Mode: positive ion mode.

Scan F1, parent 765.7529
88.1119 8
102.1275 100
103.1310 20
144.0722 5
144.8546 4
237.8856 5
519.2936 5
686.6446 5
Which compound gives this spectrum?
Tentative composition C49H98NO4+. The selected precursor is its M+1 isotope peak. The spectrum may be mixed. RT 20.7 min. CE 30.

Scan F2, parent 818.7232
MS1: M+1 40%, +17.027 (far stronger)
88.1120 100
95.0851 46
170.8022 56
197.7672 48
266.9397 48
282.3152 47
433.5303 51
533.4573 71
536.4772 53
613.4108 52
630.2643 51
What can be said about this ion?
Tentative composition C49H97NNaO6+. Another ion of the same compound would help confirm this. RT 20.8 min. CE 30.

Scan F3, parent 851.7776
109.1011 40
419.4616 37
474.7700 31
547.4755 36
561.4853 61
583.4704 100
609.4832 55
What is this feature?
Tentative composition C52H103N2O6+. Another ion of the same compound would help confirm this. The spectrum may be mixed. RT 20.8 min. CE 30.

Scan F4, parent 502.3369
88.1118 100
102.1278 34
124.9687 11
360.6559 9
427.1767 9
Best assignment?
Candidate ion formulas, none certain: C26H48NO8+ (63% of fragment height). Low-mass fragments fit 102.1278 C6H16N+, 88.1118 C5H14N+. The spectrum may be mixed. RT 20.7 min. CE 30.

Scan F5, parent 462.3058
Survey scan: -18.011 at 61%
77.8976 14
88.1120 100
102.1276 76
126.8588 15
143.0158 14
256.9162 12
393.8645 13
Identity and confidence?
Candidate ion formulas, none certain: C23H44NO8+ (50% of fragment height). Low-mass fragments fit 102.1276 C6H16N+, 88.1120 C5H14N+. RT 20.7 min. CE 30.

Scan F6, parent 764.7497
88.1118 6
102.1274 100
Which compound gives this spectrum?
Tentative composition C49H98NO4+. This scan alone may not settle the call. The spectrum may be mixed. RT 20.7 min. CE 30.

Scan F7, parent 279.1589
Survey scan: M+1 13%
52.0118 4
57.0698 4 C4H9+
91.0742 3
144.8821 3
149.0232 100 C8H5O3+ (C8H18O lost)
162.1269 4
Identity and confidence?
Tentatively Diisobutyl phthalate, CC(C)COC(=O)c1ccccc1C(=O)OCC(C)C or a related isomer (C16H22O4, [M+H]+). RT 20.7 min. CE 30.
Chance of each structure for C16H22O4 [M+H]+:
  0.30 Dibutyl phthalate, CCCCOC(=O)c1ccccc1C(=O)OCCCC
  0.15 Diisobutyl phthalate, CC(C)COC(=O)c1ccccc1C(=O)OCC(C)C
  0.03 Octyl hydrogen phthalate, CCCCCCCCOC(=O)c1ccccc1C(=O)O
  0.52 something else

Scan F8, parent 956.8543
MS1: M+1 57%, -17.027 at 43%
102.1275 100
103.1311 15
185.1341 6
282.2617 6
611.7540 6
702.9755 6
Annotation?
Tentative composition C61H112NO6+. The selected precursor is its M+2 isotope peak. RT 20.7 min. CE 30.

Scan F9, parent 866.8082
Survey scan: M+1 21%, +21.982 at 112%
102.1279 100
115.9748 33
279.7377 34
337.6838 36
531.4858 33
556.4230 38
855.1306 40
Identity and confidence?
Tentative composition C54H106NO6+. The selected precursor is its M+2 isotope peak. RT 20.8 min. CE 30.

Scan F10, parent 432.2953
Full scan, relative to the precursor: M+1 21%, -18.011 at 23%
82.0199 13
83.8649 12
88.1118 100 C5H14N+
102.1278 49 C6H16N+
115.1219 12
119.0860 23 C9H11+
159.0646 12 C7H11O4+
268.9229 11
406.9489 12
Annotation?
Tentative composition C22H42NO7+. RT 20.7 min. CE 30.
Chance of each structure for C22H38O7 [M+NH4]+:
  0.14 Ascorbyl palmitate, CCCCCCCCCCCCCCCC(=O)OCC(O)C1OC(=O)C(O)=C1O
  0.86 something else

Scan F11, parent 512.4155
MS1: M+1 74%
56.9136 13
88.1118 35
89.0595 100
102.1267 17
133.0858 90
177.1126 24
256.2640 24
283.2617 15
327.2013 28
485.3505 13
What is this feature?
Low-mass fragments fit 133.0858 C6H13O3+, 89.0595 C4H9O2+, 88.1118 C5H14N+. Commonly read as 133.0858 (polyethylene glycol unit), 89.0595 (polyethylene glycol unit), though other structures fit. RT 20.8 min. CE 30.

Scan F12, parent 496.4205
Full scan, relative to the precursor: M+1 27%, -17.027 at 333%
53.8974 18
89.0595 99
133.0852 100
177.1120 44
283.1754 54 C12H27O7+
395.4472 20
397.7883 18
Which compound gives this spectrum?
Ion C26H58NO7+, likely [M+NH4]+ of C26H54O7; structure open. RT 20.7 min. CE 30.
Chance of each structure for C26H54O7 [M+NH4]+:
  0.30 3,6,9,12,15,18-Hexaoxadotriacontan-1-ol, CCCCCCCCCCCCCCOCCOCCOCCOCCOCCOCCO
  0.07 CCCCCCCCCCCCC(C)OCCOCCOCCOCCOCCOCCO (in silico)
  0.63 something else

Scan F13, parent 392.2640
57.0698 13 C4H9+
71.0853 12 C5H11+
72.0890 4
88.1119 14 C5H14N+
147.1786 3
149.0231 100 C8H5O3+
150.0263 41
167.0337 11 C8H7O4+
168.0375 5
Which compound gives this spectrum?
Tentative composition C19H38NO7+. Another ion of the same compound would help confirm this. The spectrum may be mixed. RT 20.7 min. CE 30.

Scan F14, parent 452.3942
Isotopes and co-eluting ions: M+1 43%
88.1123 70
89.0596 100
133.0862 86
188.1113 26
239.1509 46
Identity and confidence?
Tentative composition C24H54NO6+. This scan alone may not settle the call. RT 20.7 min. CE 30.

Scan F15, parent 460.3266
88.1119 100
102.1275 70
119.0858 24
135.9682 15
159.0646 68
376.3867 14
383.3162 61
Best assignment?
Candidate ion formulas, none certain: C24H46NO7+ (57% of fragment height). Low-mass fragments fit 159.0646 C7H11O4+, 102.1275 C6H16N+, 88.1119 C5H14N+. The spectrum may be mixed. RT 20.6 min. CE 30.

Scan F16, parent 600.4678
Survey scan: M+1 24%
88.1121 31
89.0596 100 C4H9O2+
133.0857 85 C6H13O3+
177.1122 26 C8H17O4+
What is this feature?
Tentative composition C30H66NO10+. Likely class: Organooxygen compounds. RT 20.7 min. CE 30.

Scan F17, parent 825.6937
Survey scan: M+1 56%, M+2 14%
95.0855 4 C7H11+
549.4943 3
557.4526 2 C34H62NaO4+
561.4821 2
571.4694 4
583.4679 5 C36H64NaO4+
585.4855 2
825.6931 100 C51H94NaO6+ precursor
Identity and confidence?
Ion C51H94NaO6+, likely [M+Na]+ of C51H94O6; structure open. Likely class: Glycerolipids. RT 20.7 min. CE 30.

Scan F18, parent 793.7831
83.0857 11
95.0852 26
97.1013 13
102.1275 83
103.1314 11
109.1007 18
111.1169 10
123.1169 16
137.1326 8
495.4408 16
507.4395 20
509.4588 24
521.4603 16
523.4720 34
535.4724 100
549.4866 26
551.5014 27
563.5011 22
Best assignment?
Tentative composition C51H102NO4+. The selected precursor is its M+1 isotope peak. The spectrum may be mixed. RT 20.6 min. CE 30.

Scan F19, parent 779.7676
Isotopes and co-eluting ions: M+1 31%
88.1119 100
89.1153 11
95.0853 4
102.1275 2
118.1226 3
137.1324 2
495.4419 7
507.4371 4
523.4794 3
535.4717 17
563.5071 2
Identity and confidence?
Tentative composition C50H100NO4+. The selected precursor is its M+1 isotope peak. RT 20.7 min. CE 30.

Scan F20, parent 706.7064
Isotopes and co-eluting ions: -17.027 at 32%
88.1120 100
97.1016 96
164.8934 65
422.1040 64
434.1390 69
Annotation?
Tentative composition C46H92NO3+. This scan alone may not settle the call. Much of the strong signal is not assigned to this ion. RT 20.7 min. CE 30.

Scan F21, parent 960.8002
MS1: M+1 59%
105.0694 54 C8H9+
107.0852 49 C8H11+
109.1013 43 C8H13+
117.0698 47 C9H9+
119.0855 46 C9H11+
121.1012 78 C9H13+
131.0856 52 C10H11+
133.1015 50 C10H13+
143.0865 37
222.9113 31
253.9215 32
418.1501 35
495.6761 33
639.5303 100
641.5466 78
647.4970 49
Annotation?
Composition C62H106NO6+; not identified further. RT 20.7 min. CE 30.

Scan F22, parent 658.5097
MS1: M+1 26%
87.0437 9 C4H7O2+
88.1120 14
89.0594 80 C4H9O2+
133.0857 100 C6H13O3+
177.1124 31 C8H17O4+
180.8204 11
459.2798 14 C20H43O11+ (C13H29N lost)
645.3240 10
Which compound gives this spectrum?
Ion C33H72NO11+, likely [M+NH4]+ of C33H68O11; structure open. Likely class: Organooxygen compounds. RT 20.7 min. CE 30.
Chance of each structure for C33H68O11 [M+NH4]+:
  0.23 C13-Alcohol-10-ethoxylate, CCCCCCCCCCCCCOCCOCCOCCOCCOCCOCCOCCOCCOCCOCCO
  0.20 CCCCCCCCCCCC(C)OCCOCCOCCOCCOCCOCCOCCOCCOCCOCCO
  0.05 CC(C)CCCCCCCCCCOCCOCCOCCOCCOCCOCCOCCOCCOCCOCCO
  0.52 something else

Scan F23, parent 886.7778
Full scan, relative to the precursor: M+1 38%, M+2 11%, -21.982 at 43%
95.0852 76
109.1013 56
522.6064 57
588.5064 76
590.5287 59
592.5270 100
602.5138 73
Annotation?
Tentative composition C56H102NO6+. The selected precursor is its M+2 isotope peak. RT 20.7 min. CE 30.

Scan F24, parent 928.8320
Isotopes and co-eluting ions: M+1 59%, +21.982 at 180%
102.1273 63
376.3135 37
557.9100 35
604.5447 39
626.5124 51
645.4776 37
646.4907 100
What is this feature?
Tentative composition C59H110NO6+. RT 20.7 min. CE 30.

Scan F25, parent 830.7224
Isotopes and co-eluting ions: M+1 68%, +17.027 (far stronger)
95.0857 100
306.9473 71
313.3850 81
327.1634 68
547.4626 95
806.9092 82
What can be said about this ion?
Tentative composition C52H96NO6+. RT 20.7 min. CE 30.

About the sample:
Organism or sample type: Caenorhabditis elegans
Mass spectrometer: Thermo Orbitrap ID-X Tribrid
Material: whole worms (day 1 adults)
Genotype: osm-8(dr170) mutant
Method: positive mode lipidomics, C18
Time: day 1 adult
Medium: NGM plates with OP50, 51 mM NaCl
Sample: sample source: C.Elegans tissue
Project: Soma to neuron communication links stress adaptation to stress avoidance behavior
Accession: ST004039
